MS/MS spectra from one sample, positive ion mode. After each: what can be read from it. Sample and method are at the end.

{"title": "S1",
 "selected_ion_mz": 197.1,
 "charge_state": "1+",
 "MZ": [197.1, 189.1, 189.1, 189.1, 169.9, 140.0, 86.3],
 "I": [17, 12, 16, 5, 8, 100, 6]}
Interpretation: Ion formula probably C7H9N4O3+. This spectrum alone may not be enough to confirm it.
Structure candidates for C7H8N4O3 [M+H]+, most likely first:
1,7-dimethyluric acid, Cn1c(=O)[nH]c2[nH]c(=O)n(C)c2c1=O (10%)
other (90%)

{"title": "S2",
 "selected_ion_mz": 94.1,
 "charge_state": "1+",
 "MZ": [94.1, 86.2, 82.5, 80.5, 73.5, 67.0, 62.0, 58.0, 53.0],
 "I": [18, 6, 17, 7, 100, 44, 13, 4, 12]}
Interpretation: Ion formula probably C6H8N+. This spectrum alone may not be enough to confirm it.

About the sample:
Mass spectrometer: LTQ Orbitrap Discovery (Thermo Scientific)
This injection: run type: standard; material: standard: 1%2C7-Dimethyluric_acid
Project: MetaboLights MTBLS20 - GNPS Annotation of the human adult urinary metabolome and metabolite identification using ultra high performance liquid chromatography coupled to a LTQ-Orbitrap mass spectrometer
